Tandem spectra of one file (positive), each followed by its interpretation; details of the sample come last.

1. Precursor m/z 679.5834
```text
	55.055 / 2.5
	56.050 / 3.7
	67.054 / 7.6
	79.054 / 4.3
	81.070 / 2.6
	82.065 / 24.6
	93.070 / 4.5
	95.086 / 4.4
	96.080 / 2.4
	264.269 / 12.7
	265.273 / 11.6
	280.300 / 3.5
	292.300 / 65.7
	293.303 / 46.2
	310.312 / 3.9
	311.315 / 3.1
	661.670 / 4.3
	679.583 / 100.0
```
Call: Low-mass fragments fit 95.086 C7H11+, 93.070 C7H9+, 82.065 C5H8N+, 79.054 C6H7+, 67.054 C5H7+, 56.050 C3H6N+. No formula scored well. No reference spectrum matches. Observed at 5.0 min.

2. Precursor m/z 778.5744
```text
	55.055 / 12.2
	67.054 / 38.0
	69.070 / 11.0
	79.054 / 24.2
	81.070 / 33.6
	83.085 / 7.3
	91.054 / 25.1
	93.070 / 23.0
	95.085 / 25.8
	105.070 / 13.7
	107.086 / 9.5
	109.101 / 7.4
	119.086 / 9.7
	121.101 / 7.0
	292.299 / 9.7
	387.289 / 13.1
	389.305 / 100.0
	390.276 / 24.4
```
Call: Ion formula probably C45H81NO7P+. Class: Glycerophospholipids. Estimated probability 0.86. Observed at 4.9 min.
Peak formulas, by exact mass: m/z 390.276 C20H41NO4P+; m/z 389.305 C25H41O3+; m/z 387.289 C25H39O3+; m/z 292.299 C20H38N+; m/z 121.101 C9H13+; m/z 119.086 C9H11+; m/z 109.101 C8H13+; m/z 107.086 C8H11+; m/z 105.070 C8H9+; m/z 95.085 C7H11+; m/z 93.070 C7H9+; m/z 91.054 C7H7+; m/z 83.085 C6H11+; m/z 81.070 C6H9+; m/z 79.054 C6H7+; m/z 69.070 C5H9+; m/z 67.054 C5H7+; m/z 55.055 C4H7+

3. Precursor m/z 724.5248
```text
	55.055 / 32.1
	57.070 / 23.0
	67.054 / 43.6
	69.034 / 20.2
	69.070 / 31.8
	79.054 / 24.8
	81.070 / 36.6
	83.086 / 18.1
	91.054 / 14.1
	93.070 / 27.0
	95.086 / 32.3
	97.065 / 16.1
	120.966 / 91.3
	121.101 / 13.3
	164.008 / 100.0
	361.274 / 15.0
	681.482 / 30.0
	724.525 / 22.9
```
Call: Ion formula probably C39H76NNaO7P+. Estimated probability 0.52. Observed at 5.5 min.
Peak formulas, by exact mass: m/z 724.525 C39H76NNaO7P+ precursor; m/z 681.482 C37H71NaO7P+; m/z 361.274 C23H37O3+; m/z 164.008 C2H8NNaO4P+; m/z 121.101 C9H13+; m/z 97.065 C6H9O+; m/z 95.086 C7H11+; m/z 93.070 C7H9+; m/z 91.054 C7H7+; m/z 83.086 C6H11+; m/z 81.070 C6H9+; m/z 79.054 C6H7+; m/z 69.070 C5H9+; m/z 69.034 C4H5O+; m/z 67.054 C5H7+; m/z 57.070 C4H9+; m/z 55.055 C4H7+

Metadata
Organism: Mus musculus
MS platform: Q Exactive
Preparation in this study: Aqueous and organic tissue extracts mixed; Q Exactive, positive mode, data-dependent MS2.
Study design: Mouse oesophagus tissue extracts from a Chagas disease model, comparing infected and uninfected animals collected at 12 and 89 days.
Material: oesophagus tissue
Extract: aqueous and organic extracts mixed
Method: Q Exactive, positive mode, ddMS2
Study: Mice GIMap Oesophagus Positive
